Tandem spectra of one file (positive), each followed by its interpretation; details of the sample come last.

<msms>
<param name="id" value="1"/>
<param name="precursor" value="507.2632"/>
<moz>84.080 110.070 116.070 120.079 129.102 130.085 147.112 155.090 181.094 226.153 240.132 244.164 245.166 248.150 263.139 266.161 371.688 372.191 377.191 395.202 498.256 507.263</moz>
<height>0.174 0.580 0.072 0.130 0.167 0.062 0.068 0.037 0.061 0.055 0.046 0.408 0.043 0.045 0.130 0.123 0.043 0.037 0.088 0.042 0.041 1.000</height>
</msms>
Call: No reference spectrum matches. No confident formula. Low-mass fragments fit 147.112 C6H15N2O2+, 120.079 C8H10N+, 116.070 C5H10NO2+, 110.070 C5H8N3+, 84.080 C5H10N+. Commonly read as 120.079 (phenylalanine immonium), 110.070 (histidine immonium), 84.080 (lysine or pipecolate immonium), though other structures fit. Eluted at 129 s.

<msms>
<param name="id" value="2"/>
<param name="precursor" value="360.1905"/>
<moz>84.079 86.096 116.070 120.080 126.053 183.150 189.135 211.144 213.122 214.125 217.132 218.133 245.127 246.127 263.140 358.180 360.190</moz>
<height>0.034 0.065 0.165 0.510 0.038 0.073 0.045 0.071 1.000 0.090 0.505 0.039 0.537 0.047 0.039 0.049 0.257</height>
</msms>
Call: Likely Phe-Pro-Pro, NC(Cc1ccccc1)C(=O)N1CCCC1C(=O)N1CCCC1C(=O)O or a close isomer (C19H25N3O4, [M+H]+). Class: Polypeptides. Estimated probability 0.74. Eluted at 129 s.
Structure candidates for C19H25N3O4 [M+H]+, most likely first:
Phe-Pro-Pro, NC(Cc1ccccc1)C(=O)N1CCCC1C(=O)N1CCCC1C(=O)O (0.74)
none of these (0.26)
Peaks:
m/z 360.190 C19H26N3O4+ (precursor)
m/z 246.127 C18H16N+
m/z 245.127 C14H17N2O2+
m/z 217.132 C13H17N2O+
m/z 213.122 C10H17N2O3+
m/z 211.144 C11H19N2O2+
m/z 120.080 C8H10N+
m/z 116.070 C5H10NO2+
m/z 86.096 C5H12N+

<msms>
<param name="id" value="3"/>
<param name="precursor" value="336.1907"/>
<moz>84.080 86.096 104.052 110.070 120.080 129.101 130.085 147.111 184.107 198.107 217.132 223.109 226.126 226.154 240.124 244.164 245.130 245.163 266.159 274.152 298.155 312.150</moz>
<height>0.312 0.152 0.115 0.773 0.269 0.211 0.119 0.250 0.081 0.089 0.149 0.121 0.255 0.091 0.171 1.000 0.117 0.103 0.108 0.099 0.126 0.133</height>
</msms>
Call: Ion C17H26N3O4+, likely [M+H]+ of C17H25N3O4; structure open. A better scan would help confirm this. Estimated probability 0.75. Eluted at 129 s.
Structure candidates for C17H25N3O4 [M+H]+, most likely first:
Leu-Phe-Gly, CC(C)CC(N)C(=O)NC(Cc1ccccc1)C(=O)NCC(=O)O (0.27)
Ile-Phe-Gly, CCC(C)C(N)C(=O)NC(Cc1ccccc1)C(=O)NCC(=O)O (0.05)
none of these (0.68)
Peaks:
m/z 245.163 C15H21N2O+ (loss of C2H5NO3)
m/z 244.164 C11H22N3O3+ (loss of C6H4O)
m/z 240.124 C15H16N2O+•
m/z 226.154 C11H20N3O2+
m/z 223.109 C14H13N3+•
m/z 217.132 C13H17N2O+
m/z 184.107 C8H14N3O2+
m/z 147.111 C6H15N2O2+
m/z 130.085 C6H12NO2+
m/z 120.080 C8H10N+
m/z 110.070 C5H8N3+
m/z 86.096 C5H12N+
m/z 84.080 C5H10N+

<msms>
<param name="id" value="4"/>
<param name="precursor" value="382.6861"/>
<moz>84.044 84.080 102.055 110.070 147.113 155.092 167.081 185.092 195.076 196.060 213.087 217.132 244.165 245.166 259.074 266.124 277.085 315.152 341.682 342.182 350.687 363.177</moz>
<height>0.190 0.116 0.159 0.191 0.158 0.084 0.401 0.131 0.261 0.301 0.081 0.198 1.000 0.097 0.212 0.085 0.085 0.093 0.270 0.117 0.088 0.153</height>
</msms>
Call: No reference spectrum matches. No confident formula. Low-mass fragments fit 155.092 C6H11N4O+, 110.070 C5H8N3+, 102.055 C4H8NO2+, 84.080 C5H10N+, 84.044 C4H6NO+. Commonly read as 110.070 (histidine immonium), 84.044 (glutamate or glutamine fragment), though other structures fit. Eluted at 131 s.

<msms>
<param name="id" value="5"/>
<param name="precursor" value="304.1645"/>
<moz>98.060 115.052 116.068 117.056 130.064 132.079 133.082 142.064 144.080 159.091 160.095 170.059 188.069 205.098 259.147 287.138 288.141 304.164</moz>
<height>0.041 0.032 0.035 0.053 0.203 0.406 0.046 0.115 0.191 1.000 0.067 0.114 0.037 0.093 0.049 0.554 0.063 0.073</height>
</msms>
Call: Tentatively tryptophylvaline, CC(C)C(NC(=O)C(N)Cc1c[nH]c2ccccc12)C(=O)O or a related isomer (C16H21N3O3, [M+H]+). Class: Carboxylic acids and derivatives. Estimated probability 0.56. Eluted at 132 s.
Structure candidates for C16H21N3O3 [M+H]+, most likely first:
tryptophylvaline, CC(C)C(NC(=O)C(N)Cc1c[nH]c2ccccc12)C(=O)O (0.56)
Val-trp, CC(C)C(N)C(=O)NC(Cc1c[nH]c2ccccc12)C(=O)O (0.11)
none of these (0.33)
Peaks:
m/z 304.164 C16H22N3O3+ (precursor)
m/z 287.138 C16H19N2O3+ (loss of NH3)
m/z 170.059 C11H8NO+
m/z 159.091 C10H11N2+
m/z 144.080 C10H10N+
m/z 142.064 C10H8N+
m/z 132.079 C9H10N+
m/z 130.064 C9H8N+
m/z 98.060 C5H8NO+

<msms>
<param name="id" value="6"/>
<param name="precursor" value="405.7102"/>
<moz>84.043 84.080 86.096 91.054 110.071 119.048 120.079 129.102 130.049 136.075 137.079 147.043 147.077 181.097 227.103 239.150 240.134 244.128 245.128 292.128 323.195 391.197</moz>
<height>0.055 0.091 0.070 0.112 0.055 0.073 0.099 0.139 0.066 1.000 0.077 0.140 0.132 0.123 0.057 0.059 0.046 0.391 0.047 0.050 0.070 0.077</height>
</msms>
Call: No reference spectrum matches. No confident formula. Low-mass fragments fit 130.049 C5H8NO3+, 120.079 C8H10N+, 91.054 C7H7+, 86.096 C5H12N+, 84.080 C5H10N+. Eluted at 132 s.

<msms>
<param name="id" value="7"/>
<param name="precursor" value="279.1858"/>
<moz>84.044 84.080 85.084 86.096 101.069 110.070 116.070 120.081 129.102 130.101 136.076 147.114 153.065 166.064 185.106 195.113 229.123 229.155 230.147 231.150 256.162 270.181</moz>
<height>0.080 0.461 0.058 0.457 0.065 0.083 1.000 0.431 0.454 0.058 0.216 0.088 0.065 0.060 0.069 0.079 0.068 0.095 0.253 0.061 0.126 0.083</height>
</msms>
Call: Ion formula probably C19H23N2+. A better scan would help confirm this. Some main peaks are unassigned, so the spectrum may be mixed. Eluted at 132 s.

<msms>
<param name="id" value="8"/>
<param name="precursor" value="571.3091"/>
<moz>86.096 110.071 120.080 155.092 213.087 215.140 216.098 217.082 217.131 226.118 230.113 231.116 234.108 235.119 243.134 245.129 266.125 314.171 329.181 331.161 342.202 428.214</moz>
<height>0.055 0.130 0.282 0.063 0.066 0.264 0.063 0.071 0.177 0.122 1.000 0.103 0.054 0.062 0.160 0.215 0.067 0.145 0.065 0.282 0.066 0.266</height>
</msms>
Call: Tentatively CCC(C)C(NC(=O)C(N)CCC(=O)O)C(=O)NC(C(=O)N1CCCC1C(=O)NC(CC(N)=O)C(=O)O)C(C)C or a related isomer (C25H42N6O9, [M+H]+). Estimated probability 0.51. Eluted at 134 s.
Structure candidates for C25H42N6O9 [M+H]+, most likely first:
CCC(C)C(NC(=O)C(N)CCC(=O)O)C(=O)NC(C(=O)N1CCCC1C(=O)NC(CC(N)=O)C(=O)O)C(C)C (0.13)
none of these (0.87)
Peaks:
m/z 342.202 C16H28N3O5+
m/z 245.129 C14H17N2O2+
m/z 235.119 C11H15N4O2+
m/z 234.108 C8H16N3O5+
m/z 230.113 C9H16N3O4+
m/z 226.118 C10H16N3O3+
m/z 215.140 C13H17N3+•
m/z 155.092 C6H11N4O+
m/z 120.080 C8H10N+
m/z 110.071 C5H8N3+
m/z 86.096 C5H12N+

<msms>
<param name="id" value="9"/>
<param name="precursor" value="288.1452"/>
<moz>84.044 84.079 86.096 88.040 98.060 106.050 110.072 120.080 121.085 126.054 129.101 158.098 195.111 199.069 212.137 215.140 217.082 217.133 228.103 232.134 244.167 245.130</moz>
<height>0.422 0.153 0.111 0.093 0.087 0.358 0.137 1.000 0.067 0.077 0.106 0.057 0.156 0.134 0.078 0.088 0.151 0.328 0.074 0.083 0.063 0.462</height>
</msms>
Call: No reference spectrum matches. No confident formula. Low-mass fragments fit 120.080 C8H10N+, 106.050 C3H8NO3+, 98.060 C5H8NO+, 88.040 C3H6NO2+, 86.096 C5H12N+, 84.079 C5H10N+, 84.044 C4H6NO+. Commonly read as 120.080 (phenylalanine immonium), 84.079 (lysine or pipecolate immonium), 84.044 (glutamate or glutamine fragment), though other structures fit. Eluted at 134 s.

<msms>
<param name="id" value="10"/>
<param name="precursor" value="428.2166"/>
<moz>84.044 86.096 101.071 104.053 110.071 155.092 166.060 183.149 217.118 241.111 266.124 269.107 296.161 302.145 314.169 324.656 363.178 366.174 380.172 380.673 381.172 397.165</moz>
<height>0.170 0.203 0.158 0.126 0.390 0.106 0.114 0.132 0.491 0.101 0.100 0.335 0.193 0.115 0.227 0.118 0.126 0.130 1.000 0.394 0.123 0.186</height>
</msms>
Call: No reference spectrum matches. No confident formula. Low-mass fragments fit 101.071 C4H9N2O+, 86.096 C5H12N+, 84.044 C4H6NO+. Commonly read as 86.096 (leucine or isoleucine immonium), 84.044 (glutamate or glutamine fragment), though other structures fit. Eluted at 134 s.

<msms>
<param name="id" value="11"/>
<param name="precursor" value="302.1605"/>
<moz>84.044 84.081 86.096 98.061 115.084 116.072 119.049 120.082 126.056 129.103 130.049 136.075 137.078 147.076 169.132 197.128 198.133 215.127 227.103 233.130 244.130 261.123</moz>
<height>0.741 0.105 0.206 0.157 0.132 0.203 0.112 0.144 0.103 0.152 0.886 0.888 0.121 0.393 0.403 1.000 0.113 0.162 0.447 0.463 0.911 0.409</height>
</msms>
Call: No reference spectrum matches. No confident formula. Low-mass fragments fit 136.075 C8H10NO+, 130.049 C5H8NO3+, 86.096 C5H12N+, 84.081 C5H10N+, 84.044 C4H6NO+. Commonly read as 136.075 (tyrosine immonium), 86.096 (leucine or isoleucine immonium), 84.044 (glutamate or glutamine fragment), though other structures fit. Eluted at 135 s.

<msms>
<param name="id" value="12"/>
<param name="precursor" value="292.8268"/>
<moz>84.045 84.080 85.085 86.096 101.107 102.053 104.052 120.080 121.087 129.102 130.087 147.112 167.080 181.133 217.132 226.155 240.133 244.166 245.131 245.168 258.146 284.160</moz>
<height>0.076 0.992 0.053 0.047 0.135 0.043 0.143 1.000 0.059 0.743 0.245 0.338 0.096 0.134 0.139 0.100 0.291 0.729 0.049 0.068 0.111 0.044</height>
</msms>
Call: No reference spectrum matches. No confident formula. Low-mass fragments fit 84.080 C5H10N+, 84.045 C4H6NO+. Commonly read as 84.080 (lysine or pipecolate immonium), though other structures fit. Eluted at 136 s.

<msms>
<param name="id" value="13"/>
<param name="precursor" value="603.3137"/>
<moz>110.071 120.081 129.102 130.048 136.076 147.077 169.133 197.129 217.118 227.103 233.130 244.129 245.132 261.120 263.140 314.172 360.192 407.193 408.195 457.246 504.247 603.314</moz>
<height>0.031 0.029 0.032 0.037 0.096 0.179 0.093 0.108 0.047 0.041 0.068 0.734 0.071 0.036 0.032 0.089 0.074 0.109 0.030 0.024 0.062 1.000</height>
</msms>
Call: Likely CC(C)C(N)C(=O)N1CCCC1C(=O)NC(Cc1ccc(O)cc1)C(=O)N1CCCC1C(=O)NC(CCC(N)=O)C(=O)O or a close isomer (C29H42N6O8, [M+H]+). Class: Polypeptides. Estimated probability 0.78. Eluted at 137 s.
Structure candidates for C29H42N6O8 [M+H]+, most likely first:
CC(C)C(N)C(=O)N1CCCC1C(=O)NC(Cc1ccc(O)cc1)C(=O)N1CCCC1C(=O)NC(CCC(N)=O)C(=O)O (0.78)
none of these (0.22)
Peaks:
m/z 244.129 C10H18N3O4+
m/z 227.103 C11H11N6+
m/z 169.133 C9H17N2O+
m/z 147.077 C5H11N2O3+
m/z 136.076 C8H10NO+
m/z 129.102 C6H13N2O+
m/z 110.071 C5H8N3+

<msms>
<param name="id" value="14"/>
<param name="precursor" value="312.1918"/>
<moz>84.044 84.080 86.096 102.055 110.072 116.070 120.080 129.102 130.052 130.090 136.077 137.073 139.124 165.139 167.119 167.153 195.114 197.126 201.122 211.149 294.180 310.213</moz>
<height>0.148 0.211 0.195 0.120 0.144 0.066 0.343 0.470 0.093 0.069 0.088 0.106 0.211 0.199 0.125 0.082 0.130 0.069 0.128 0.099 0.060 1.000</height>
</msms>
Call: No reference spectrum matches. No confident formula. Low-mass fragments fit 120.080 C8H10N+, 116.070 C5H10NO2+, 102.055 C4H8NO2+, 86.096 C5H12N+, 84.080 C5H10N+, 84.044 C4H6NO+. Commonly read as 120.080 (phenylalanine immonium), 86.096 (leucine or isoleucine immonium), 84.080 (lysine or pipecolate immonium), though other structures fit. Eluted at 139 s.

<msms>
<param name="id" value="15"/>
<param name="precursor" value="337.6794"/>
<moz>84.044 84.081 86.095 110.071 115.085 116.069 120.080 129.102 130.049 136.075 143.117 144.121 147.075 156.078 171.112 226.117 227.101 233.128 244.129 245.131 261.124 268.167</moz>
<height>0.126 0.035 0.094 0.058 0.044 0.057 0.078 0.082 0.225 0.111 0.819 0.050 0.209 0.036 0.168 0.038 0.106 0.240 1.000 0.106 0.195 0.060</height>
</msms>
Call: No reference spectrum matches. No confident formula. Low-mass fragments fit 130.049 C5H8NO3+, 120.080 C8H10N+, 86.095 C5H12N+, 84.044 C4H6NO+. Eluted at 141 s.

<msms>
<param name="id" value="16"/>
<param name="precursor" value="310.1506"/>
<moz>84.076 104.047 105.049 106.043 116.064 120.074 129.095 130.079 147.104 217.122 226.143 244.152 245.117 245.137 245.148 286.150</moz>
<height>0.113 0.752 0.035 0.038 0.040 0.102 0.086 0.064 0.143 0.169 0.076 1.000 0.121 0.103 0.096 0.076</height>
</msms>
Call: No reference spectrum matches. No confident formula. Eluted at 142 s.

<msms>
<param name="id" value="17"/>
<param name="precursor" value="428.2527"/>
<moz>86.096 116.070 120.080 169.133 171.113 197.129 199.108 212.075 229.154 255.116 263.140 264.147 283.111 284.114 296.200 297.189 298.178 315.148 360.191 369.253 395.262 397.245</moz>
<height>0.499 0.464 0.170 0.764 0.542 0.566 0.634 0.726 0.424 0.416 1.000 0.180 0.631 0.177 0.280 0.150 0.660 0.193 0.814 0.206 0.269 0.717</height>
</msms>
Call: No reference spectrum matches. No confident formula. Low-mass fragments fit 169.133 C9H17N2O+, 120.080 C8H10N+, 116.070 C5H10NO2+, 86.096 C5H12N+. Commonly read as 120.080 (phenylalanine immonium), 86.096 (leucine or isoleucine immonium), though other structures fit. Eluted at 166 s.

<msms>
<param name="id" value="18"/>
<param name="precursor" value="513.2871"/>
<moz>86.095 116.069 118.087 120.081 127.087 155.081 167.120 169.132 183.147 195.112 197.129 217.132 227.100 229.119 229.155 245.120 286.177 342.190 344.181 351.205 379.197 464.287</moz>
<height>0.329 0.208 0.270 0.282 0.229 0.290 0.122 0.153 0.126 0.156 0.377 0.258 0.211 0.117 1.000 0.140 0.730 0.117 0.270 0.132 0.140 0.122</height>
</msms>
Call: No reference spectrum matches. No confident formula. Low-mass fragments fit 127.087 C6H11N2O+, 120.081 C8H10N+, 118.087 C5H12NO2+, 86.095 C5H12N+. Commonly read as 120.081 (phenylalanine immonium), 86.095 (leucine or isoleucine immonium), though other structures fit. Eluted at 166 s.

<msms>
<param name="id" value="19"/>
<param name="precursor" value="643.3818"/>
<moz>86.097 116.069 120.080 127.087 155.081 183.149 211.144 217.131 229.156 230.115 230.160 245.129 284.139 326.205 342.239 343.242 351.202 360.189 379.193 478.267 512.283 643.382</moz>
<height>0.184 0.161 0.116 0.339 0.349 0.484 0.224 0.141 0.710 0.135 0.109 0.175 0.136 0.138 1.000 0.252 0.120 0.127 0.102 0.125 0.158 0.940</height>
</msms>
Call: Tentatively CCC(C)C(NC(=O)C1CCCN1C(=O)C(Cc1ccccc1)NC(=O)C1CCCN1C(=O)CN)C(=O)NC(CC(C)C)C(=O)O or a related isomer (C33H50N6O7, [M+H]+). Class: Polypeptides. Estimated probability 0.50. Eluted at 170 s.
Structure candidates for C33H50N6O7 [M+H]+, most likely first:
CCC(C)C(NC(=O)C1CCCN1C(=O)C(Cc1ccccc1)NC(=O)C1CCCN1C(=O)CN)C(=O)NC(CC(C)C)C(=O)O (0.19)
CCC(C)C(NC(=O)C(NC(=O)C1CCCN1C(=O)C(Cc1ccccc1)NC(=O)C1CCCN1C(=O)CN)C(C)CC)C(=O)O (0.14)
none of these (0.67)
Peaks:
m/z 643.382 C33H51N6O7+ (precursor)
m/z 512.283 C27H38N5O5+
m/z 478.267 C28H36N3O4+
m/z 379.193 C13H27N6O7+
m/z 360.189 C19H26N3O4+
m/z 351.202 C17H27N4O4+
m/z 326.205 C16H28N3O4+
m/z 284.139 C16H18N3O2+
m/z 229.156 C14H19N3+•
m/z 211.144 C11H19N2O2+
m/z 183.149 C10H19N2O+
m/z 155.081 C7H11N2O2+
m/z 120.080 C8H10N+
m/z 116.069 C5H10NO2+
m/z 86.097 C5H12N+

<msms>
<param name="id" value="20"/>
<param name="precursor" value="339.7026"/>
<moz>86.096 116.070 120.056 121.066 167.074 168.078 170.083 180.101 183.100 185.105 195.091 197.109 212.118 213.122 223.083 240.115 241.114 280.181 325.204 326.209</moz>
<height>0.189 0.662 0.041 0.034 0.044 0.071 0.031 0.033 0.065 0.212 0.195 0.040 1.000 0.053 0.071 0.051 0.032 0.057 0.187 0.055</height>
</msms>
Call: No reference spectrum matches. No confident formula. Low-mass fragments fit 116.070 C5H10NO2+, 86.096 C5H12N+. Commonly read as 86.096 (leucine or isoleucine immonium), though other structures fit. Eluted at 173 s.

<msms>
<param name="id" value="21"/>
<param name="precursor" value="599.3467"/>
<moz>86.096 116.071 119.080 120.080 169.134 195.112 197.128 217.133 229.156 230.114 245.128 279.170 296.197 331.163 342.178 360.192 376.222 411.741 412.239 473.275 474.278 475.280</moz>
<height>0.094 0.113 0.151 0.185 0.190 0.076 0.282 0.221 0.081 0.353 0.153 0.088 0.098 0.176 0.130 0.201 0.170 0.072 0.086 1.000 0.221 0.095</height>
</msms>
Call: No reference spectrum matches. No confident formula. Low-mass fragments fit 120.080 C8H10N+, 119.080 C4H11N2O2+, 116.071 C5H10NO2+, 86.096 C5H12N+. Commonly read as 120.080 (phenylalanine immonium), though other structures fit. Eluted at 174 s.

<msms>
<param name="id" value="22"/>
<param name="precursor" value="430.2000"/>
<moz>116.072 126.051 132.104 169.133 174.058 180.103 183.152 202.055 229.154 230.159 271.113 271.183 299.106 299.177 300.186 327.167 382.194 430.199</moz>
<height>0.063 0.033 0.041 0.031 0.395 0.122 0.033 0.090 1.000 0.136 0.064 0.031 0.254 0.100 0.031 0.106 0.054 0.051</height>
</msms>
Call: Ion C19H32N3O6S+, likely [M+H]+ of C19H31N3O6S; structure open. Class: Carboxylic acids and derivatives. Estimated probability 0.87. Eluted at 175 s.
Peaks:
m/z 430.199 C19H32N3O6S+ (precursor)
m/z 382.194 C18H28N3O6+ (loss of CH4S)
m/z 327.167 C16H25NO6+•
m/z 299.177 C15H27N2O2S+
m/z 299.106 C13H19N2O4S+
m/z 271.113 C17H19OS+
m/z 229.154 C11H21N2O3+
m/z 174.058 C7H12NO2S+

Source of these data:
Organism listed for the study: Homo sapiens
Acquired on: maXis
This injection: extract: SPE, 100% methanol elution; strain: Streptococcus parasanguinis F0449; method: C18 reverse phase, positive ESI, maXis Impact HD; setting: aerobic; medium: tryptic soy broth; material: culture supernatant
Title: HMP cultures full set
Repository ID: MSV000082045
